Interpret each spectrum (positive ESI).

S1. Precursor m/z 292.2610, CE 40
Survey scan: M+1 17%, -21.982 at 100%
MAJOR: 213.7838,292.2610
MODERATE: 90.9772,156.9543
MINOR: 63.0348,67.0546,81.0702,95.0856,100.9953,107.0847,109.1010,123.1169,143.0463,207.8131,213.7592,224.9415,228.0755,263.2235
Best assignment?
Composition C17H35NNaO+; not identified further. Another ion of the same compound would help confirm this. It comes off at 10.3 min.

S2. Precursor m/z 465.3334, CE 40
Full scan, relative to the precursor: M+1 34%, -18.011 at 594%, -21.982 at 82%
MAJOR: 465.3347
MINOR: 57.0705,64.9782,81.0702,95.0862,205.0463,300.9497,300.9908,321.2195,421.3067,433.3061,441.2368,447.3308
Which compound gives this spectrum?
Best ion formula, uncertain: C29H46NaO3+. Another ion of the same compound would help confirm this. It comes off at 10.3 min.

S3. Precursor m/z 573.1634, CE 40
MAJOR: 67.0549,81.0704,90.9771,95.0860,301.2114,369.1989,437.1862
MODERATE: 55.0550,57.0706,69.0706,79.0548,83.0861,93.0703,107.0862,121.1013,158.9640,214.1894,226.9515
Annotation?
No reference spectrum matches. Formula: undetermined. Small ions: 121.1013 C9H13+, 107.0862 C8H11+, 95.0860 C7H11+, 93.0703 C7H9+, 83.0861 C6H11+, 81.0704 C6H9+, 79.0548 C6H7+, 69.0706 C5H9+, 67.0549 C5H7+, 57.0706 C4H9+, 55.0550 C4H7+. The spectrum may be mixed. It comes off at 10.3 min.

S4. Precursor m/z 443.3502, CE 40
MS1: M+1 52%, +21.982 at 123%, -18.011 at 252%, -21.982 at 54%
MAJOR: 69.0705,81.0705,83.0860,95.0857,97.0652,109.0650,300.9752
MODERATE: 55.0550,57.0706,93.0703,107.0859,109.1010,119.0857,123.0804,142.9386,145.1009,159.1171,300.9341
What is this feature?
Best ion formula, uncertain: C29H47O3+. Likely class: Steroids and steroid derivatives. It comes off at 10.3 min.
Ranked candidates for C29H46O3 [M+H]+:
- CCC(CCC(C)C1CCC2C3CCC4=CC(=O)CCC4(C)C3CCC12C)C(C)C(=O)O (0.15)
- Testosterone decanoate, CCCCCCCCCC(=O)OC1CCC2C3CCC4=CC(=O)CCC4(C)C3CCC12C (0.09)
- CC(=O)OC(CCC(C)C1CCC2C3CCC4=CC(=O)CCC4(C)C3CCC12C)C(C)C (0.06)
- CC(C)CCCCCCC(=O)OC1CCC2C3CCC4=CC(=O)CCC4(C)C3CCC12C (0.05)
- CC(CCCC(C)C1CCC2C3CCC4=CC(=O)CCC4(C)C3CCC12C)C1OCCO1 (0.04)
- none of these (0.61)
Assigned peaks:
- 55.0550 = C4H7+
- 57.0706 = C4H9+
- 69.0705 = C5H9+
- 81.0705 = C6H9+
- 83.0860 = C6H11+
- 93.0703 = C7H9+
- 95.0857 = C7H11+
- 97.0652 = C6H9O+
- 107.0859 = C8H11+
- 109.0650 = C7H9O+
- 109.1010 = C8H13+
- 119.0857 = C9H11+
- 123.0804 = C8H11O+
- 145.1009 = C11H13+
- 159.1171 = C12H15+

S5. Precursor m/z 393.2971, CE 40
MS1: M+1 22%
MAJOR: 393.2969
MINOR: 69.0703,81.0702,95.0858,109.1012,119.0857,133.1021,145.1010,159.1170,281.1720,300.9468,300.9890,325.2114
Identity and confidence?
Ion C22H42NaO4+, likely [M+Na]+ of C22H42O4; structure open. Likely class: Fatty Acyls. A better scan would help confirm this. It comes off at 10.4 min.
Ranked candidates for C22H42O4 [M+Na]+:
- Dioctyl adipate, CCCCCCCCOC(=O)CCCCC(=O)OCCCCCCCC (0.18)
- Di(2-ethylhexyl) adipate, CCCCC(CC)COC(=O)CCCCC(=O)OCC(CC)CCCC (0.05)
- bis(6-methylheptyl) hexanedioate, CC(C)CCCCCOC(=O)CCCCC(=O)OCCCCCC(C)C (0.03)
- none of these (0.74)
Assigned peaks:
- 69.0703 = C5H9+
- 81.0702 = C6H9+
- 95.0858 = C7H11+
- 109.1012 = C8H13+
- 119.0857 = C9H11+
- 133.1021 = C10H13+
- 145.1010 = C11H13+
- 159.1170 = C12H15+
- 281.1720 = C14H26NaO4+
- 393.2969 = precursor

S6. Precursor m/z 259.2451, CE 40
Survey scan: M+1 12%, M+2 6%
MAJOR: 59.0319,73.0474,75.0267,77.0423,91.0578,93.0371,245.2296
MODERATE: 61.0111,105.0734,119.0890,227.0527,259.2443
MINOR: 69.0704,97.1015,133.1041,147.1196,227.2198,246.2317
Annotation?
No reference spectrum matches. Formula: undetermined. It comes off at 10.4 min.

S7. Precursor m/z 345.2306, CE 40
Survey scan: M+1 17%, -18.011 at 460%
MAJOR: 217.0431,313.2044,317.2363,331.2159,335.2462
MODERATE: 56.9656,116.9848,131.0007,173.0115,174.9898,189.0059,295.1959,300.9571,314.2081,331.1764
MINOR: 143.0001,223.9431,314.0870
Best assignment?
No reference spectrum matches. Formula: undetermined. Losses from the precursor: CO to 317.2363, CH4O to 313.2044. It comes off at 10.4 min.

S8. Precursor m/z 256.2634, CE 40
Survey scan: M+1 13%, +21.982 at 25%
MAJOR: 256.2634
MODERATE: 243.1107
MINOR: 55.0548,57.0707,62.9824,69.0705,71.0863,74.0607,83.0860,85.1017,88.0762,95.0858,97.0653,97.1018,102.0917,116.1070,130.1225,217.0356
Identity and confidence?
[M+H]+ of C16H33NO; probably Palmitamide, CCCCCCCCCCCCCCCC(N)=O or a near isomer. Likely class: Fatty Acyls. It comes off at 10.4 min.
Ranked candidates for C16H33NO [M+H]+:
- Palmitamide, CCCCCCCCCCCCCCCC(N)=O (0.84)
- none of these (0.16)
Assigned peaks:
- 55.0548 = C4H7+
- 57.0707 = C4H9+
- 69.0705 = C5H9+
- 71.0863 = C5H11+
- 74.0607 = C3H8NO+
- 83.0860 = C6H11+
- 85.1017 = C6H13+
- 88.0762 = C4H10NO+
- 95.0858 = C7H11+
- 97.0653 = C6H9O+
- 97.1018 = C7H13+
- 102.0917 = C5H12NO+
- 116.1070 = C6H14NO+
- 130.1225 = C7H16NO+
- 256.2634 = precursor

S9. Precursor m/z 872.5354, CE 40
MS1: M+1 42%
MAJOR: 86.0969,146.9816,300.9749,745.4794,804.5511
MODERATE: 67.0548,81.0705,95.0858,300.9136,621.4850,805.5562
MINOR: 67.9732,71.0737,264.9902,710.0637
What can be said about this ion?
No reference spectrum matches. Formula: undetermined. Small ions: 95.0858 C7H11+, 86.0969 C5H12N+, 81.0705 C6H9+, 67.0548 C5H7+. Often a marker: 86.0969 (leucine or isoleucine immonium); isomers are possible. It comes off at 10.4 min.

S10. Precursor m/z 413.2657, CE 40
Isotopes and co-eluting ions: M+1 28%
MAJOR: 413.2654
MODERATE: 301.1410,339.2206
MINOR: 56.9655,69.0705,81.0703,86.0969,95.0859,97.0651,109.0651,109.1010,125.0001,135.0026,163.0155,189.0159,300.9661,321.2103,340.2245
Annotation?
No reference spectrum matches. Formula: undetermined. Small ions: 109.1010 C8H13+, 109.0651 C7H9O+, 97.0651 C6H9O+, 95.0859 C7H11+, 86.0969 C5H12N+, 81.0703 C6H9+, 69.0705 C5H9+. It comes off at 10.4 min.

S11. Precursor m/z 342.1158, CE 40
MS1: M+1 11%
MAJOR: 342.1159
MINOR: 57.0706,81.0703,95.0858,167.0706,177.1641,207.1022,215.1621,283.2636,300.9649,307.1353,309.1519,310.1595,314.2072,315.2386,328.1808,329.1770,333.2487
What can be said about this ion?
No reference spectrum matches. Formula: undetermined. Small ions: 95.0858 C7H11+, 81.0703 C6H9+, 57.0706 C4H9+. It comes off at 10.4 min.

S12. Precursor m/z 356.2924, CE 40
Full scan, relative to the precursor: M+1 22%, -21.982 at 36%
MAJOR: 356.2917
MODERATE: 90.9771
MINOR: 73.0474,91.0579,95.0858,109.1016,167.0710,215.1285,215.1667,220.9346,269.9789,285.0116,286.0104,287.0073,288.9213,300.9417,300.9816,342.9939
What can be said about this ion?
Composition C22H39NNaO+; not identified further. Another ion of the same compound would help confirm this. It comes off at 10.4 min.

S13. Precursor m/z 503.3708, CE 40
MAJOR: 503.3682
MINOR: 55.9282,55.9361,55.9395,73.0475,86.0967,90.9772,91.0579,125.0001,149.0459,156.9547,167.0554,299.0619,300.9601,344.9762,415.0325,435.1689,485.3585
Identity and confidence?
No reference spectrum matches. Formula: undetermined. Small ions: 86.0967 C5H12N+. Often a marker: 86.0967 (leucine or isoleucine immonium); isomers are possible. The spectrum may be mixed. It comes off at 10.4 min.

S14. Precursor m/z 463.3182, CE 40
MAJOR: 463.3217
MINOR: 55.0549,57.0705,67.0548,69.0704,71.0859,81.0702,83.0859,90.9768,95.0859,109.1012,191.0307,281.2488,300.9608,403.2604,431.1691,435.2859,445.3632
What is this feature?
Best ion formula, uncertain: C29H44NaO3+. Another ion of the same compound would help confirm this. The spectrum may be mixed. It comes off at 10.4 min.
Assigned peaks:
- 55.0549 = C4H7+
- 57.0705 = C4H9+
- 67.0548 = C5H7+
- 69.0704 = C5H9+
- 71.0859 = C5H11+
- 81.0702 = C6H9+
- 83.0859 = C6H11+
- 95.0859 = C7H11+
- 109.1012 = C8H13+
- 281.2488 = C18H33O2+
- 403.2604 = C26H36NaO2+ (loss of C3H8O)
- 435.2859 = C27H40NaO3+ (loss of C2H4)
- 463.3217 = precursor

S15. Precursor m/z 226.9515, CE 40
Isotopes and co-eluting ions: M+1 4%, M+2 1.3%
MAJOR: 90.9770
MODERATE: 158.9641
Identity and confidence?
Probably not a sample metabolite as such: salt cluster ion, C3HO4F3Na3+. It comes off at 10.4 min.

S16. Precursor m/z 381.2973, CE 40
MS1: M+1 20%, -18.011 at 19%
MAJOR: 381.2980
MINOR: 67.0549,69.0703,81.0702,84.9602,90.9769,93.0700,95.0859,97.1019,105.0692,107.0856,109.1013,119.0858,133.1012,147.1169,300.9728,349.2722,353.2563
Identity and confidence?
Composition C21H42NaO4+; not identified further. Likely class: Glycerolipids. Another ion of the same compound would help confirm this. It comes off at 10.4 min.
Assigned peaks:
- 67.0549 = C5H7+
- 69.0703 = C5H9+
- 81.0702 = C6H9+
- 93.0700 = C7H9+
- 95.0859 = C7H11+
- 97.1019 = C7H13+
- 105.0692 = C8H9+
- 107.0856 = C8H11+
- 109.1013 = C8H13+
- 119.0858 = C9H11+
- 133.1012 = C10H13+
- 147.1169 = C11H15+
- 349.2722 = C20H38NaO3+ (loss of CH4O)
- 381.2980 = precursor

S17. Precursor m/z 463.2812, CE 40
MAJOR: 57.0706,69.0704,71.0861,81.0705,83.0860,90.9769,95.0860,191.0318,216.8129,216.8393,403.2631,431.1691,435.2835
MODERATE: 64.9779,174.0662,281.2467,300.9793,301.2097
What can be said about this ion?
Best ion formula, uncertain: C28H40NaO4+. Another ion of the same compound would help confirm this. The spectrum may be mixed. It comes off at 10.4 min.
Assigned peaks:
- 57.0706 = C4H9+
- 69.0704 = C5H9+
- 71.0861 = C5H11+
- 81.0705 = C6H9+
- 83.0860 = C6H11+
- 95.0860 = C7H11+
- 174.0662 = C9H11NaO2+•
- 191.0318 = C8H8NaO4+
- 281.2467 = C16H34NaO2+

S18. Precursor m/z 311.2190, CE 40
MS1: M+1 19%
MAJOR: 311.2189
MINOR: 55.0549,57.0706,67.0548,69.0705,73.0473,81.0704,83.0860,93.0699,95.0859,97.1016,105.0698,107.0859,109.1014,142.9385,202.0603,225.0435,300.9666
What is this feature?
Ion C16H32NaO4+, likely [M+Na]+ of C16H32O4; structure open. A better scan would help confirm this. It comes off at 10.4 min.
Assigned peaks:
- 55.0549 = C4H7+
- 57.0706 = C4H9+
- 67.0548 = C5H7+
- 69.0705 = C5H9+
- 81.0704 = C6H9+
- 83.0860 = C6H11+
- 93.0699 = C7H9+
- 95.0859 = C7H11+
- 97.1016 = C7H13+
- 105.0698 = C8H9+
- 107.0859 = C8H11+
- 109.1014 = C8H13+
- 311.2189 = precursor

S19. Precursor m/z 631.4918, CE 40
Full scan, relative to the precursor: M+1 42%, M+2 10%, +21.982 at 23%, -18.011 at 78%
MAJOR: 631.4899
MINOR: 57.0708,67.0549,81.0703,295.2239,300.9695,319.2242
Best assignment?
Composition C37H68NaO6+; not identified further. Likely class: Glycerolipids. It comes off at 10.4 min.
Assigned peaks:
- 57.0708 = C4H9+
- 67.0549 = C5H7+
- 81.0703 = C6H9+
- 295.2239 = C16H32NaO3+
- 319.2242 = C18H32NaO3+
- 631.4899 = precursor

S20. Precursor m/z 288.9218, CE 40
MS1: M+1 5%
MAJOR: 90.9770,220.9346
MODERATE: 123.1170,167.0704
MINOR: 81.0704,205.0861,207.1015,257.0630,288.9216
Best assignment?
Reads as inorganic or metal-containing ion. It comes off at 10.4 min.

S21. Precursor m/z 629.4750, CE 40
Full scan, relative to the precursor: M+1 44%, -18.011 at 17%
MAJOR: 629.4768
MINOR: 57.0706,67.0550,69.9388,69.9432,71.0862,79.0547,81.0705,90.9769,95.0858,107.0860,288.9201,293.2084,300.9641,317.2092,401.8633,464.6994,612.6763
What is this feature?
Composition C37H66NaO6+; not identified further. A better scan would help confirm this. It comes off at 10.4 min.

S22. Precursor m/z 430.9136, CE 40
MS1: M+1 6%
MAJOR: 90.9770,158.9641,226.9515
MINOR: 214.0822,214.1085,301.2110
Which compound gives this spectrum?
Reads as inorganic or metal-containing ion. It comes off at 10.4 min.

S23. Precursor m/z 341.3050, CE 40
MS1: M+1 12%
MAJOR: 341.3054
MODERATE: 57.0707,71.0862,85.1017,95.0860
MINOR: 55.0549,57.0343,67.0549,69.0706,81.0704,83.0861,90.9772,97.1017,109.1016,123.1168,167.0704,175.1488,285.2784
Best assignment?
Probably MG 18:0, C21H42O4, as [M+H-H2O]+. It comes off at 10.5 min.
Assigned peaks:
- 55.0549 = C4H7+
- 57.0343 = C3H5O+
- 57.0707 = C4H9+
- 67.0549 = C5H7+
- 69.0706 = C5H9+
- 71.0862 = C5H11+
- 81.0704 = C6H9+
- 83.0861 = C6H11+
- 85.1017 = C6H13+
- 95.0860 = C7H11+
- 97.1017 = C7H13+
- 109.1016 = C8H13+
- 123.1168 = C9H15+
- 175.1488 = C13H19+
- 285.2784 = C18H37O2+ (loss of C3H4O)
- 341.3054 = precursor

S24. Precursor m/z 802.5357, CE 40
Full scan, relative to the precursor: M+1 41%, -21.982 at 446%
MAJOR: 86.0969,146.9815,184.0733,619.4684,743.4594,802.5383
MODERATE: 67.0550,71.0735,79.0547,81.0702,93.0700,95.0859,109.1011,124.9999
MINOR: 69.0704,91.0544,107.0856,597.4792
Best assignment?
Composition C44H78NNaO8P+; not identified further. Likely class: Glycerophospholipids. It comes off at 10.5 min.
Assigned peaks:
- 67.0550 = C5H7+
- 69.0704 = C5H9+
- 79.0547 = C6H7+
- 81.0702 = C6H9+
- 86.0969 = C5H12N+
- 91.0544 = C7H7+
- 93.0700 = C7H9+
- 95.0859 = C7H11+
- 107.0856 = C8H11+
- 109.1011 = C8H13+
- 146.9815 = C2H5NaO4P+
- 802.5383 = precursor

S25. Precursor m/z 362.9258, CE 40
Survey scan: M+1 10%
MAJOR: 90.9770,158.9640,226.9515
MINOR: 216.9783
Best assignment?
Reads as inorganic or metal-containing ion. It comes off at 10.5 min.

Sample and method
Organism: Triticum aestivum
MS platform: Thermo Q Exactive HF-X Orbitrap
Run details: strain: Zhengmai 7698; method: positive polarity, C18; material: grain; extract: 80% methanol; chromatography: Reversed phase; Thermo Hypersil GOLD C18 (100 x 2.1mm, 1.9um); cultivar: ZM7698
Dataset: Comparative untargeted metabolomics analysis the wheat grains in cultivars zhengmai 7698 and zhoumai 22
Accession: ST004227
